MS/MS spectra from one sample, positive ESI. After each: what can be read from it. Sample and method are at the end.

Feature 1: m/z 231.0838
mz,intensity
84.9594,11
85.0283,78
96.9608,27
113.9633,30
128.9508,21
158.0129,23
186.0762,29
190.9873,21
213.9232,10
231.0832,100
Ion formula C8H16NaO6+; adduct and structure open. This scan alone may not settle the call. RT = 1.6 min

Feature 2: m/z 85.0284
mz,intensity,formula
55.0180,4,C3H3O+ (CH2O lost)
56.9650,25,
57.0336,14,C3H5O+ (CO lost)
57.0700,3,
67.0165,16,C4H3O+ (H2O lost)
67.0539,3,
68.0559,2,
85.0284,100,C4H5O2+ precursor
Best ion formula, uncertain: C4H5O2+. Possibly formed in the source. (p = 0.68). RT = 1.6 min

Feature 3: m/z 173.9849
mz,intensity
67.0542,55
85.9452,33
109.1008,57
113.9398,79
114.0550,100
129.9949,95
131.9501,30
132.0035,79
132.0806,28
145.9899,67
Probably not a sample metabolite as such: iron adduct ion, FeC4H8NO3+. (p = 0.93). RT = 1.6 min

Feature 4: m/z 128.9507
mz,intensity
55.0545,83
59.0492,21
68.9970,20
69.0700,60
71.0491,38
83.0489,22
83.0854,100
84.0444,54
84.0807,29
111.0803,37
No annotation. RT = 1.6 min

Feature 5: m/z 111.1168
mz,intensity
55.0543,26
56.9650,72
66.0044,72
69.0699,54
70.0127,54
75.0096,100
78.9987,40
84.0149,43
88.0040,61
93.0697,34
Best ion formula, uncertain: C8H15+. Another ion of the same compound would help confirm this. Much of the strong signal is not assigned to this ion. RT = 1.7 min

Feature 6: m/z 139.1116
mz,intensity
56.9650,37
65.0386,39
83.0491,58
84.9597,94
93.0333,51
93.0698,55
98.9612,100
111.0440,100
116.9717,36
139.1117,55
Ion formula C9H15O+; adduct and structure open. Much of the strong signal is not assigned to this ion. RT = 1.7 min

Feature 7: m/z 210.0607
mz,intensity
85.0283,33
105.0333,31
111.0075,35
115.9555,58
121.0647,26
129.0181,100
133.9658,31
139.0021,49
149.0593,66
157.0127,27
Ion formula C6H12NO7+; adduct and structure open. Much of the strong signal is not assigned to this ion. RT = 1.7 min

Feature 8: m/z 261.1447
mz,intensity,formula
67.0542,7,C5H7+
70.0650,7,C4H8N+
86.0599,41,C4H8NO+
113.0596,52,C6H9O2+ (piece *C(=O)C=C(C)CCO)
114.0549,36,C5H8NO2+
116.0701,26,C5H10NO2+ (piece *CCCC(N)C(=O)O)
131.0814,100,C5H11N2O2+
144.0654,35,C6H10NO3+ (piece *N(O)C(=O)C=C(C)CCO)
145.9897,16,
190.9874,5,
Likely CC(=CC(=O)N(O)CCCC(N)C(=O)O)CCO (C11H20N2O5, [M+H]+). (p = 0.74). RT = 1.7 min.
Structure candidates for C11H20N2O5 [M+H]+, most likely first: CC(=CC(=O)N(O)CCCC(N)C(=O)O)CCO 74% | something else 26%

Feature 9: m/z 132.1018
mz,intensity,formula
69.0699,4,C5H9+ (CH5NO2 lost)
72.9370,34,
73.0647,7,C4H9O+ (C2H5NO lost)
75.0096,7,
75.0261,9,
86.0963,100,C5H12N+ (CH2O2 lost)
87.0440,4,C4H7O2+ (C2H7N lost)
105.0698,5,
113.9636,21,
132.1018,5,C6H14NO2+ precursor
Ion C6H14NO2+, likely [M+H]+ of C6H13NO2; structure open. Likely class: Carboxylic acids and derivatives. (p = 0.85). RT = 1.7 min

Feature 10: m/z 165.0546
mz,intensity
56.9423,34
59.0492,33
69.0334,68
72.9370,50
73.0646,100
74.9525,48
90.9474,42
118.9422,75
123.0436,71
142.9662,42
Ion formula C9H9O3+; adduct and structure open. Possibly formed in the source. RT = 1.7 min

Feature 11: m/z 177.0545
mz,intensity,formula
84.0443,12,
96.9609,15,
113.9636,9,
117.9347,7,
128.9507,14,
130.0498,6,
130.0863,6,
131.0014,8,
149.0232,100,C8H5O3+ (C2H4 lost)
150.0267,8,
[M+H-H2O]+ of C10H10O4; best candidate, uncertain: Monoethyl phthalate, CCOC(=O)c1ccccc1C(=O)O. (p = 0.65). RT = 1.7 min.
Structure candidates for C10H10O4 [M+H-H2O]+, most likely first: Monoethyl phthalate, CCOC(=O)c1ccccc1C(=O)O 65% | something else 35%

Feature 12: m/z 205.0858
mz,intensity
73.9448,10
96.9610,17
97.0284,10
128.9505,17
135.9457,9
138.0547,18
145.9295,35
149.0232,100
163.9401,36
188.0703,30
Best ion formula, uncertain: C12H13O3+. Much of the strong signal is not assigned to this ion. RT = 1.7 min

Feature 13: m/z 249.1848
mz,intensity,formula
118.0775,28,
131.0015,12,
138.0549,18,
158.0122,15,
160.1248,7,
161.0959,100,C11H13O+ (C5H12O lost)
162.0990,7,
176.1196,6,
177.0065,9,
203.0329,5,
Ion C16H25O2+, likely [M+H]+ of C16H24O2; structure open. This scan alone may not settle the call. (p = 0.88). RT = 1.7 min

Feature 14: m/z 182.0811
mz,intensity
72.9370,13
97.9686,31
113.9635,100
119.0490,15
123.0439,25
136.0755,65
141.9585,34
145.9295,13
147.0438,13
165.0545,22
Ion formula C9H12NO3+; adduct and structure open. Much of the strong signal is not assigned to this ion. RT = 1.7 min

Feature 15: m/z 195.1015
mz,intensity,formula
81.0334,85,C5H5O+
89.0595,24,
109.0281,27,C6H5O2+ (C5H10O lost)
131.0014,42,
148.9743,18,
150.9901,20,
163.0751,100,C10H11O2+ (CH4O lost)
166.9848,19,
177.0065,14,
177.0908,38,C11H13O2+ (H2O lost)
Ion C11H15O3+, likely [M+H]+ of C11H14O3; structure open. (p = 0.86). RT = 1.7 min

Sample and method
Organisms in the study include: Bacteria, Fungi
MS platform: Q Exactive Plus
Study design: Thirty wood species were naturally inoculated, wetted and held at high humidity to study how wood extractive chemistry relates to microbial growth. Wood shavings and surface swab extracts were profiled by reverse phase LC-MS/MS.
Extract: ethanol swab extract
Material: surface swab extract (ethanol) of wetted wood coupon
Method: reverse phase LC-MS/MS, Q Exactive Plus
Dataset: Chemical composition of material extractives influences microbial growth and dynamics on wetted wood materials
Tags: metabolomics, built environment, wood
MassIVE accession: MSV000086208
